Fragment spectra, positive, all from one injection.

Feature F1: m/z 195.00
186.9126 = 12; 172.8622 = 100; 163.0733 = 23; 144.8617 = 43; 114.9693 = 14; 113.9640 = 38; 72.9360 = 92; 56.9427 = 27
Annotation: Likely inorganic or metal-containing ion. (p = 0.80). Elutes at 1199 s.

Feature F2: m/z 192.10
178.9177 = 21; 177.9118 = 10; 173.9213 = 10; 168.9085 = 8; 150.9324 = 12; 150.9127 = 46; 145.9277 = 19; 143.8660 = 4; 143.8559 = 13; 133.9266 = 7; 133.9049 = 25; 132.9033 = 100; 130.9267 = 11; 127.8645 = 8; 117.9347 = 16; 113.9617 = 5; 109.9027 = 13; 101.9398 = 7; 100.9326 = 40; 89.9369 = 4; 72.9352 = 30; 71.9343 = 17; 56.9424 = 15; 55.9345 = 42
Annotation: Likely inorganic or metal-containing ion. A better scan would help confirm this. (p = 0.78). Elutes at 1200 s.

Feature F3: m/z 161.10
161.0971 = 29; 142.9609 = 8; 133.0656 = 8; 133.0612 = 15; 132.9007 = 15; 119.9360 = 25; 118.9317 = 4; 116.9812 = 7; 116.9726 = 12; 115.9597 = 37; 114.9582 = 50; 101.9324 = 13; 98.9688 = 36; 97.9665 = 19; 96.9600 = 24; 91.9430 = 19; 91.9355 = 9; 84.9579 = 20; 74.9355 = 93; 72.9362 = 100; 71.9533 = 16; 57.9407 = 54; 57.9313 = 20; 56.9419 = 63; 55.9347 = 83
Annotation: Likely inorganic or metal-containing ion. (p = 0.80) The spectrum may be mixed. Elutes at 1198 s.

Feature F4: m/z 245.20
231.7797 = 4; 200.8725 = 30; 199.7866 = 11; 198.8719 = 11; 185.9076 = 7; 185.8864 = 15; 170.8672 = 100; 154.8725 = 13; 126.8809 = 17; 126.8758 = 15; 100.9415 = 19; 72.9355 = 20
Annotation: Likely inorganic or metal-containing ion. (p = 0.80). Elutes at 1199 s.

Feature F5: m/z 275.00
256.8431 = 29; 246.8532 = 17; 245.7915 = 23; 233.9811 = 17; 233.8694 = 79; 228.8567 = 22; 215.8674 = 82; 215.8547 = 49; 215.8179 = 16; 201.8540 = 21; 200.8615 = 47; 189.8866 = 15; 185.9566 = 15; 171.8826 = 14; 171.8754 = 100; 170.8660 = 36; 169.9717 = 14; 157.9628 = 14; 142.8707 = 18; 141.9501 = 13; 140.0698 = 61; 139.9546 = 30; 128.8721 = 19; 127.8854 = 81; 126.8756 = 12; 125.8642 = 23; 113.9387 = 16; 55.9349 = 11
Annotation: Likely inorganic or metal-containing ion. A better scan would help confirm this. (p = 0.78). Elutes at 1199 s.

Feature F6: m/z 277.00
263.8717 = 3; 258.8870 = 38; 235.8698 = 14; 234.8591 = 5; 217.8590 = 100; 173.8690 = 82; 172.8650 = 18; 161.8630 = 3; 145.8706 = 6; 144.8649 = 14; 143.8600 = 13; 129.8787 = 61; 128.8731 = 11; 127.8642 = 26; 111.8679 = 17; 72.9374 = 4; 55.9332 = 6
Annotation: Likely inorganic or metal-containing ion. (p = 0.80). Elutes at 1198 s.

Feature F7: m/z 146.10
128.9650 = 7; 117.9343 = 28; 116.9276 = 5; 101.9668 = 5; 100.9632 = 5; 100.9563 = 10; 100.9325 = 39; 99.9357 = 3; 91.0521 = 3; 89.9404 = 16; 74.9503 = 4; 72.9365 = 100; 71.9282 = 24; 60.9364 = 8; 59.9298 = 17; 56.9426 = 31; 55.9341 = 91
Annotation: Likely inorganic or metal-containing ion. (p = 0.80). Elutes at 1200 s.

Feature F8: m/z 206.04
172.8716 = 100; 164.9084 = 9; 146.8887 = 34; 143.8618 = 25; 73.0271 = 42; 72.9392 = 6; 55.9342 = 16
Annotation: Likely inorganic or metal-containing ion. A better scan would help confirm this. (p = 0.78). Elutes at 1200 s.

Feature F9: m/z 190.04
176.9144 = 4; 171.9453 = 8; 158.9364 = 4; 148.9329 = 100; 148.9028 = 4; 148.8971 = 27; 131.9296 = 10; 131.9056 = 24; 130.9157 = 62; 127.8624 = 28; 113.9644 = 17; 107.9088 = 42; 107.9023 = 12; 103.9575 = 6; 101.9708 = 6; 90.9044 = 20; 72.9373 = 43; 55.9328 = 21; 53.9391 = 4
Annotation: Likely inorganic or metal-containing ion. A better scan would help confirm this. (p = 0.78). Elutes at 1200 s.

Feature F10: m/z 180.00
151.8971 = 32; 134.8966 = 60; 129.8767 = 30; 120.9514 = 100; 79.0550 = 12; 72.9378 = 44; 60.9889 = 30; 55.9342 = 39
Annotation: Likely inorganic or metal-containing ion. A better scan would help confirm this. (p = 0.78). Elutes at 1198 s.

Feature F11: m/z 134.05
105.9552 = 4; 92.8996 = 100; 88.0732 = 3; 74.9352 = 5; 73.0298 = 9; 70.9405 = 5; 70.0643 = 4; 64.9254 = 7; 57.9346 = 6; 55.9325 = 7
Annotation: Likely inorganic or metal-containing ion. (p = 0.80). Elutes at 1200 s.

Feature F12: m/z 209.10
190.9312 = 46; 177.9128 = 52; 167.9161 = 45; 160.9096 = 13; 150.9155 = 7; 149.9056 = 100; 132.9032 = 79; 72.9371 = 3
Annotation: Likely inorganic or metal-containing ion. (p = 0.80). Elutes at 1199 s.

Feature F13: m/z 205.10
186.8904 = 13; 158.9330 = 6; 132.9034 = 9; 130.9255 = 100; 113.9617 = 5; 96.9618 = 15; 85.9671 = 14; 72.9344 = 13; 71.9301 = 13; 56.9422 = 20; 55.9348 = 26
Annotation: Likely inorganic or metal-containing ion. A better scan would help confirm this. (p = 0.78). Elutes at 1198 s.

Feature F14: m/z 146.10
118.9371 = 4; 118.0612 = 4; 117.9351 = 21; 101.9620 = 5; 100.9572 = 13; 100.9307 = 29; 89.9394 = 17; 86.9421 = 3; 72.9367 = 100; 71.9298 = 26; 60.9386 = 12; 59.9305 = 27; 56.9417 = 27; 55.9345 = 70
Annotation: Likely inorganic or metal-containing ion. (p = 0.80). Elutes at 1198 s.

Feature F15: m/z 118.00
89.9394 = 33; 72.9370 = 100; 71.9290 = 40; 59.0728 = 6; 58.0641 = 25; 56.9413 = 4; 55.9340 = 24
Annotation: Likely inorganic or metal-containing ion. (p = 0.80). Elutes at 1198 s.

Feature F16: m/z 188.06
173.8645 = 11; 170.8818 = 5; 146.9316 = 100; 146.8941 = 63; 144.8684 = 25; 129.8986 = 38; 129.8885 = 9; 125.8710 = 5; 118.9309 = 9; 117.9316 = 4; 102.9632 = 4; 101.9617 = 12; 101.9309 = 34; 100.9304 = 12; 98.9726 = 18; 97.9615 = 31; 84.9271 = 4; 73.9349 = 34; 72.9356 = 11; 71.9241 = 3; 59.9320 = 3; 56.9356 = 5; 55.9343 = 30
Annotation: Likely inorganic or metal-containing ion. A better scan would help confirm this. (p = 0.78). Elutes at 1200 s.

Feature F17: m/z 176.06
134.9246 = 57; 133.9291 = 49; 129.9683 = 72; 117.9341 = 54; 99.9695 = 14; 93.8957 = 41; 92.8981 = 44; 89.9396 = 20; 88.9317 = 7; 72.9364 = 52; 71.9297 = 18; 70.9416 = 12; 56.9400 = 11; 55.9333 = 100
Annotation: Likely inorganic or metal-containing ion. (p = 0.80). Elutes at 1199 s.

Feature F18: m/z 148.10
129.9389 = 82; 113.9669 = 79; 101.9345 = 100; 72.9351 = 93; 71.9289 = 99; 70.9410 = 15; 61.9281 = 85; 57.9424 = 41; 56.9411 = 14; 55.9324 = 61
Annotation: Likely inorganic or metal-containing ion. A better scan would help confirm this. (p = 0.78). Elutes at 1200 s.

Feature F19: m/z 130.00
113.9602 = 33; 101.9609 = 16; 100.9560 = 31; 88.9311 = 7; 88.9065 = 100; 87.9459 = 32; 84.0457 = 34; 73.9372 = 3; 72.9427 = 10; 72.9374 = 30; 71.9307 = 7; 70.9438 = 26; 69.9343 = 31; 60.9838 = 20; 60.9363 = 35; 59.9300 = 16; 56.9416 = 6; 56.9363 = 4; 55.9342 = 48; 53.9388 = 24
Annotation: Likely inorganic or metal-containing ion. (p = 0.80). Elutes at 1198 s.

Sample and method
Source: Mus musculus
Mass spectrometer: ABI Sciex 5600 TripleTOF
Study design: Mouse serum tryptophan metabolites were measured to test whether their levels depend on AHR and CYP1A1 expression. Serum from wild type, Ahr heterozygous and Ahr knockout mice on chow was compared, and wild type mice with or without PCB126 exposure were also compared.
Material: serum
Treatment: none (chow diet)
Genotype: Ahr knockout (Ahr-/-)
Title: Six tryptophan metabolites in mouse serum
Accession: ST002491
